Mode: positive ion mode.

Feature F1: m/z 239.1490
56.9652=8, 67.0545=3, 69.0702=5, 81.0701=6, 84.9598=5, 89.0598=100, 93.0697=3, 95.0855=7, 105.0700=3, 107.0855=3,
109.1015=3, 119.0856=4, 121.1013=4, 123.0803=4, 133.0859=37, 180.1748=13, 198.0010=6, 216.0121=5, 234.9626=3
Likely pentaethylene glycol, OCCOCCOCCOCCOCCO (C10H22O6, [M+H]+). Observed at 4.0 min.
Structure candidates for C10H22O6 [M+H]+, most likely first: pentaethylene glycol, OCCOCCOCCOCCOCCO 76% | not listed 24%

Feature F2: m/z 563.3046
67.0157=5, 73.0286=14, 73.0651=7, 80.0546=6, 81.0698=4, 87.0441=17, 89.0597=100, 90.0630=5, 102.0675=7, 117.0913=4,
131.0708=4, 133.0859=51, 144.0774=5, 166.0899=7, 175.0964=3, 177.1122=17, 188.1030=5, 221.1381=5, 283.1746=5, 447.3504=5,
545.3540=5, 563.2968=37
Likely formula C25H48O12 ([M+Na]+, ion C25H48NaO12+). Another ion of the same compound would help confirm this. Observed at 4.0 min.

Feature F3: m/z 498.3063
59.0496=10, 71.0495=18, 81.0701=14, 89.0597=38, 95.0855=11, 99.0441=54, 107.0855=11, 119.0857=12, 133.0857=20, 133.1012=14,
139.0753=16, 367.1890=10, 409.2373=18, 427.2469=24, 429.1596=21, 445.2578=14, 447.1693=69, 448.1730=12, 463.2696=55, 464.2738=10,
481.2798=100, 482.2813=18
Neutral losses: NH3 to 481.2798, H2O + NH3 to 463.2696. Likely formula C26H40O8 ([M+NH4]+, ion C26H44NO8+). Observed at 4.1 min.

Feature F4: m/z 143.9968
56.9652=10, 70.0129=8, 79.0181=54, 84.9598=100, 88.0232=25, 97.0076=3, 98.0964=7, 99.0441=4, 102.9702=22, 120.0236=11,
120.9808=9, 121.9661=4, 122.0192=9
Likely inorganic or metal-containing ion. A better scan would help confirm this. Observed at 4.1 min.

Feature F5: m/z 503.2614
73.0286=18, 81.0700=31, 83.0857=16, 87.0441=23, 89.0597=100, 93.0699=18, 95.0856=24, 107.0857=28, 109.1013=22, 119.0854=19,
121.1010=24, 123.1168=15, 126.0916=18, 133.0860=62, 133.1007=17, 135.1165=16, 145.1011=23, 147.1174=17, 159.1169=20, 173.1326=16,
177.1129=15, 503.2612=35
By mass alone: 159.1169 C12H15+, 145.1011 C11H13+, 109.1013 C8H13+, 107.0857 C8H11+, 95.0856 C7H11+, 89.0597 C4H9O2+, 87.0441 C4H7O2+, 81.0700 C6H9+. Possible markers: 89.0597 (polyethylene glycol unit). Formula: undetermined. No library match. Observed at 4.1 min.

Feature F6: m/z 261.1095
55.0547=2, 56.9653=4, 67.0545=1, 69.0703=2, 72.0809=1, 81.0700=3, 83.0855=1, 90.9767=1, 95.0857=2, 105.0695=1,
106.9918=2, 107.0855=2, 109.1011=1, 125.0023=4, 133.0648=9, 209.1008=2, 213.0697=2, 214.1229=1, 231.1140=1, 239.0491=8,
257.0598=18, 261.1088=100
Tentative composition C13H18NaO4+. Another ion of the same compound would help confirm this. Observed at 4.1 min.

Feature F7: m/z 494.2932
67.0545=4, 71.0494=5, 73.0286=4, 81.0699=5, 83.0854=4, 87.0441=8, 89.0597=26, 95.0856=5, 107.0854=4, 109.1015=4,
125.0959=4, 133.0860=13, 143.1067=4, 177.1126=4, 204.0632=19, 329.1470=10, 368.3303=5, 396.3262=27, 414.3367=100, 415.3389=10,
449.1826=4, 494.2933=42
Neutral losses: SO3 to 414.3367. Tentative composition C27H44NO5S+. A better scan would help confirm this. Observed at 4.1 min.

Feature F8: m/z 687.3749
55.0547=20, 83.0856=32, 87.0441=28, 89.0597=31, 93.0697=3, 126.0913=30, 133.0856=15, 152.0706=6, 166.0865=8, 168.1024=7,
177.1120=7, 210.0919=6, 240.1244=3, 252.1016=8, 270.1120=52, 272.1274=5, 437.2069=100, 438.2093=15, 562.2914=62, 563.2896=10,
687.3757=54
By mass alone: 89.0597 C4H9O2+, 87.0441 C4H7O2+, 83.0856 C6H11+, 55.0547 C4H7+. Possible markers: 89.0597 (polyethylene glycol unit). Formula: undetermined. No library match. Observed at 4.1 min.

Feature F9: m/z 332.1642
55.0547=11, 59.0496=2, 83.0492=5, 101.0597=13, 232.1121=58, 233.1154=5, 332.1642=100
Likely formula C22H22NO2 ([M]+, ion C22H22NO2+). Observed at 4.1 min.
Structure candidates for C22H22NO2 [M]+, most likely first: 5-(3,5-diphenylpyridin-1-ium-1-yl)pentanoic acid, O=C(O)CCCC[n+]1cc(-c2ccccc2)cc(-c2ccccc2)c1 48% | O=C(O)CCCC[n+]1ccc(C=Cc2cccc3ccccc23)cc1 (in silico) 6% | not listed 46%

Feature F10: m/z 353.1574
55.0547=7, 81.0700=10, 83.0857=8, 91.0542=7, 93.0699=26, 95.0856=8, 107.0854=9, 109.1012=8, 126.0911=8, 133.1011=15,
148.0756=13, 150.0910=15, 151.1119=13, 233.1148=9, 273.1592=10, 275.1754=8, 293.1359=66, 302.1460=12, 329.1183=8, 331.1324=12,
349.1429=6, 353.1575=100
Neutral losses: C2H4O2 to 293.1359. Likely formula C16H26O7 ([M+Na]+, ion C16H26NaO7+). A better scan would help confirm this. Observed at 4.1 min.

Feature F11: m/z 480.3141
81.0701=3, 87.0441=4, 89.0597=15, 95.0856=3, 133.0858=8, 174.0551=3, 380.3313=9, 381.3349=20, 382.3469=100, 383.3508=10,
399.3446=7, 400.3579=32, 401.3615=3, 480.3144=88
Neutral losses: SO3 to 400.3579. Tentative composition C27H46NO4S+. Observed at 4.2 min.

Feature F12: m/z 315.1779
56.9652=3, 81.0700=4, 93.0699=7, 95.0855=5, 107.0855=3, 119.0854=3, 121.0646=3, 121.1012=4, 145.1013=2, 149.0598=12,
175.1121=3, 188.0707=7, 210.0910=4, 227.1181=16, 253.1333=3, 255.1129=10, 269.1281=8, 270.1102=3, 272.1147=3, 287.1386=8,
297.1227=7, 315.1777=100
Reads as calcium adduct ion (CaC14H31N2OS+). Observed at 4.2 min.

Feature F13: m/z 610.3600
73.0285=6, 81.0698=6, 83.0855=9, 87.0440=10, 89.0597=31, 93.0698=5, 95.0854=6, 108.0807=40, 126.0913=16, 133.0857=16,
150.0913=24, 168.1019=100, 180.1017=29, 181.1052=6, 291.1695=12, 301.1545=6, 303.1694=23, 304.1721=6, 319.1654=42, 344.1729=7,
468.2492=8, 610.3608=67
Tentative composition C33H48N5O6+. Observed at 4.2 min.

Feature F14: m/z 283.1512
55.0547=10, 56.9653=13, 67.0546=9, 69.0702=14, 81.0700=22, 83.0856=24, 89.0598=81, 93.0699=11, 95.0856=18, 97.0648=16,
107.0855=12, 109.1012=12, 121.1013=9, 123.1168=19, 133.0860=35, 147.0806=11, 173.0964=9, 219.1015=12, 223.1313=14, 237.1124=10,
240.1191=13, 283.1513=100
Neutral losses: C2H4O2 to 223.1313. Tentative composition C13H24NaO5+. A better scan would help confirm this. Observed at 4.2 min.

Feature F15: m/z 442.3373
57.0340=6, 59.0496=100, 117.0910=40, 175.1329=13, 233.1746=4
Likely PPG (7), CC(O)COC(C)COC(C)COC(C)COC(C)COC(C)COC(C)CO (C21H44O8, [M+NH4]+). Likely class: Organooxygen compounds. Observed at 4.2 min.
Structure candidates for C21H44O8 [M+NH4]+, most likely first: PPG (7), CC(O)COC(C)COC(C)COC(C)COC(C)COC(C)COC(C)CO 86% | CC(O)COCC(C)OCC(C)OCC(C)OCC(C)OCC(C)OCC(C)O 3% | not listed 11%

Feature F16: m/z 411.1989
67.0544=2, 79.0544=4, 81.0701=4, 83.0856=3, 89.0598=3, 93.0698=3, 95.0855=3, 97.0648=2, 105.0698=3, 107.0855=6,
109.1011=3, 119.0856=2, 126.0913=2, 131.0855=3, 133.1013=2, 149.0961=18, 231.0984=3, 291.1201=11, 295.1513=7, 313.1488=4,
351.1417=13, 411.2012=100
Likely formula C19H32O8 ([M+Na]+, ion C19H32NaO8+). Observed at 4.2 min.

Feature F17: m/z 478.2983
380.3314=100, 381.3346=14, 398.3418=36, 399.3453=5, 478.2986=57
Composition C21H45NNaO9+; not identified further. Another ion of the same compound would help confirm this. Some main peaks are unassigned, so the spectrum may be mixed. Observed at 4.2 min.

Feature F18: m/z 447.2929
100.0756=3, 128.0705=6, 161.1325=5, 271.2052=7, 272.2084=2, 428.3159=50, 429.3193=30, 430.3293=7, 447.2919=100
Composition C21H44NaO8+; not identified further. Another ion of the same compound would help confirm this. Observed at 4.2 min.

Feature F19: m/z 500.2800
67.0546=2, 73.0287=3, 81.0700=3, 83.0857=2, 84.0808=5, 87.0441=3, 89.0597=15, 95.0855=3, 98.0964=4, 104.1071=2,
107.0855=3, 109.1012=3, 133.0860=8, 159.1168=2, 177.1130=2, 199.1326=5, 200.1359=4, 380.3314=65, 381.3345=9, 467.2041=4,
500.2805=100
By mass alone: 109.1012 C8H13+, 98.0964 C6H12N+, 89.0597 C4H9O2+, 87.0441 C4H7O2+, 84.0808 C5H10N+, 81.0700 C6H9+, 73.0287 C3H5O2+. Possible markers: 89.0597 (polyethylene glycol unit). Formula: undetermined. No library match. Observed at 4.2 min.

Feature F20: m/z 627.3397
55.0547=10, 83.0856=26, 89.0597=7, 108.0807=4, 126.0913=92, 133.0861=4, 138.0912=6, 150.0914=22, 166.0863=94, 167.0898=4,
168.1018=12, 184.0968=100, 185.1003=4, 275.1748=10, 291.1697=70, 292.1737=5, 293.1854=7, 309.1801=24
Peaks explained: 184.0968 C9H14NO3+, 166.0863 C9H12NO2+, 126.0913 C7H12NO+. Tentative composition C33H47N4O8+. Likely class: Tetrapyrroles and derivatives. Observed at 4.2 min.

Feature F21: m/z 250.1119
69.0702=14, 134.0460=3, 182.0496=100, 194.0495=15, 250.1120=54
Neutral losses: C4H8 to 194.0495, C5H8 to 182.0496. Peaks explained: 194.0495 C7H8N5S+, 182.0496 C6H8N5S+, 69.0702 C5H9+. [M+H]+ of C11H15N5S; best candidate, uncertain: N-(3-methylbut-2-enyl)-2-methylsulfanyl-7H-purin-6-amine, CSc1nc(NCC=C(C)C)c2[nH]cnc2n1. Observed at 4.2 min.
Structure candidates for C11H15N5S [M+H]+, most likely first: N-(3-methylbut-2-enyl)-2-methylsulfanyl-7H-purin-6-amine, CSc1nc(NCC=C(C)C)c2[nH]cnc2n1 62% | not listed 38%

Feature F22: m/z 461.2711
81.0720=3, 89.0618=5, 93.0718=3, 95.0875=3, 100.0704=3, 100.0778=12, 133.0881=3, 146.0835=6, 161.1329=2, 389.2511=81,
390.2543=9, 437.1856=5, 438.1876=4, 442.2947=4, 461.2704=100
Likely formula C21H42O9 ([M+Na]+, ion C21H42NaO9+). A better scan would help confirm this. Observed at 4.3 min.
Structure candidates for C21H42O9 [M+Na]+, most likely first: CCCCCCOCCOCCOCCOCCOCCOCCOCCC(=O)O 31% | CC(O)COC(C)COC(C)COC(C)COC(C)COC(C)COCCC(=O)O 14% | not listed 55%

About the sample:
Organism: Homo sapiens
Acquired on: Q Exactive
Study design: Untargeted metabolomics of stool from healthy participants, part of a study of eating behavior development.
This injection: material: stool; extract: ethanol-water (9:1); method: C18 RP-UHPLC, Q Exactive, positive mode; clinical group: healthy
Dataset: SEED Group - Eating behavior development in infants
